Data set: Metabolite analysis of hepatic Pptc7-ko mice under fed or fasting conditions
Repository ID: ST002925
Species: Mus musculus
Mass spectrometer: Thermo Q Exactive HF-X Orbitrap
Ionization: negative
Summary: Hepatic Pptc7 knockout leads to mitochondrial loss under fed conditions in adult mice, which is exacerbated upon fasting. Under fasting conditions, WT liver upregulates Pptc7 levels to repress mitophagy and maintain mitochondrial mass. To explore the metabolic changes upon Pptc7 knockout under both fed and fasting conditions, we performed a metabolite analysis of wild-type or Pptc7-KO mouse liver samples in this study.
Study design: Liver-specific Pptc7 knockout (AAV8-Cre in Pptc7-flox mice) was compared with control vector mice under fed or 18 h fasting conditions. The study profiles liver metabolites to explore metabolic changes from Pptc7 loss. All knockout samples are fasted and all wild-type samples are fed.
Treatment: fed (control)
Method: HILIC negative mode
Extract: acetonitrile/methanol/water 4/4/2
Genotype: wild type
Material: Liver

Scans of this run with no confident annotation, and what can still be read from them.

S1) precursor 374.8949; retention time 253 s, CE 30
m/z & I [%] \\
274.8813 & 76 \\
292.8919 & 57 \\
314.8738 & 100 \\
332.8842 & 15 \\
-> Likely inorganic or metal-containing ion. (p = 0.80)

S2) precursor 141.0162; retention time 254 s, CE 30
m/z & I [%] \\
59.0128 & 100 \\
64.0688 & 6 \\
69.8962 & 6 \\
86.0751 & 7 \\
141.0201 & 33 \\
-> Best ion formula, uncertain: C4H6NaO4-. This ion alone may not settle the call. (p = 0.57)

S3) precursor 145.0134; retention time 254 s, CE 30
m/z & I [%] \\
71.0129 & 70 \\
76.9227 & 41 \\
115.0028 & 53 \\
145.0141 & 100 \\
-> Ion formula C5H5O5-; adduct and structure open. This scan alone may not settle the call. (p = 0.93)

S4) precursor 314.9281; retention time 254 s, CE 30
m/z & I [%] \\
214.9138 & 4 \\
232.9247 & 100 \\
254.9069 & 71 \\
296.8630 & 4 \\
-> Likely inorganic or metal-containing ion. (p = 0.80)

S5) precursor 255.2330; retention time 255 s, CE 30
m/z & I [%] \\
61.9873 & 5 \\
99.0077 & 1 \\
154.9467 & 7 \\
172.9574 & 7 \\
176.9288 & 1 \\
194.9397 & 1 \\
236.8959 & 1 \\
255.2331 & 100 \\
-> Ion formula C16H31O2-; adduct and structure open. This scan alone may not settle the call.

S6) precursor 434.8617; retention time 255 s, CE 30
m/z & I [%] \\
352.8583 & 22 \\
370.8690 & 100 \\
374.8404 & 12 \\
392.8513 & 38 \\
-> Likely inorganic or metal-containing ion. (p = 0.80)

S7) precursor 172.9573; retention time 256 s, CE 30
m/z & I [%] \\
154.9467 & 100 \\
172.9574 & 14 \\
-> Likely inorganic or metal-containing ion. (p = 0.80)

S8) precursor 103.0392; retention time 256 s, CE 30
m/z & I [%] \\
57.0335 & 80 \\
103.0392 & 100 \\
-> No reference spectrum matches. No confident formula. Mass differences fit CH2O2 to 57.0335.

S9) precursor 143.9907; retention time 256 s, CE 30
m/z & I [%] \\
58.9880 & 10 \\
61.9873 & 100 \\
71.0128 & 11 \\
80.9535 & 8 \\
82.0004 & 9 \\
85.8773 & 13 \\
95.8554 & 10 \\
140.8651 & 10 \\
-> Likely inorganic or metal-containing ion. (p = 0.65)

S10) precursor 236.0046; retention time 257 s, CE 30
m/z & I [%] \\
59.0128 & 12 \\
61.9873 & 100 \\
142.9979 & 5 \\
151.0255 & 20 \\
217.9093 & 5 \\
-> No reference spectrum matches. Ranked ion formulas (unconfirmed): C6H6NO9-, score 0.78; C7H10NO4S2-, score 0.13.

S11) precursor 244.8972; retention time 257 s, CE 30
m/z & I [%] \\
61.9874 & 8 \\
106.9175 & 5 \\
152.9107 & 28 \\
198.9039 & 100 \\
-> Likely inorganic or metal-containing ion. (p = 0.80)

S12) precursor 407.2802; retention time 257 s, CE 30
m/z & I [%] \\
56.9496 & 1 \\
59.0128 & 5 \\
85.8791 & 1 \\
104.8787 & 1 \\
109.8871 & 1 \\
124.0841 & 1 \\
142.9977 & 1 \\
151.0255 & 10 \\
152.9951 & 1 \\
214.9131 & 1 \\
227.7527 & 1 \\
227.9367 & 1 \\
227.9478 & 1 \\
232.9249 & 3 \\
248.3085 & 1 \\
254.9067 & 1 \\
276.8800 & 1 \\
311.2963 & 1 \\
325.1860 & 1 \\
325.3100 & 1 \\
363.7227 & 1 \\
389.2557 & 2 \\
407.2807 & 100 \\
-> Best ion formula, uncertain: C24H39O5-.

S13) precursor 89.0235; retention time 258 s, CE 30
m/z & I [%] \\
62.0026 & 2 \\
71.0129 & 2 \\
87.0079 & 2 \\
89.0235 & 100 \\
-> Ion C3H5O3-, likely [M-H]- of C3H6O3; structure open.

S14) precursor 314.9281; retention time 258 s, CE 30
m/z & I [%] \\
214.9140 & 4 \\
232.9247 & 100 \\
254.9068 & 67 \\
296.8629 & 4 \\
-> Likely inorganic or metal-containing ion. (p = 0.80)

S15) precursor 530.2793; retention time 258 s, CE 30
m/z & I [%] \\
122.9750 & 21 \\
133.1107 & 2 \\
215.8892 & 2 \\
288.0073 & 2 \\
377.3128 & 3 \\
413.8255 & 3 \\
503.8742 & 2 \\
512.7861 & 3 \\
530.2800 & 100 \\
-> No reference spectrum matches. Ranked ion formulas (unconfirmed): C26H44NO8S-, score 0.32.

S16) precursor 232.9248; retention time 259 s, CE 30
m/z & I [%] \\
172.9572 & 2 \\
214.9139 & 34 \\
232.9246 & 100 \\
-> Likely inorganic or metal-containing ion. (p = 0.80)

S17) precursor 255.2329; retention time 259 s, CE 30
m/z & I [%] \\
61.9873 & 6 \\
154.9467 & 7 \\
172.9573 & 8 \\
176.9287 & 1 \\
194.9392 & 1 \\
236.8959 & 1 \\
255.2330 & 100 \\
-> Ion formula C16H31O2-; adduct and structure open. This scan alone may not settle the call.

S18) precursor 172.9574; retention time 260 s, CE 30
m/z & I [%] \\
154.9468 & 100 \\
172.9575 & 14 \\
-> Likely inorganic or metal-containing ion. (p = 0.80)

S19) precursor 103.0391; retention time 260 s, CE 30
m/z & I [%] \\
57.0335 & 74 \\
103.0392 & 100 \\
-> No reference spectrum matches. No confident formula. Mass differences fit CH2O2 to 57.0335.
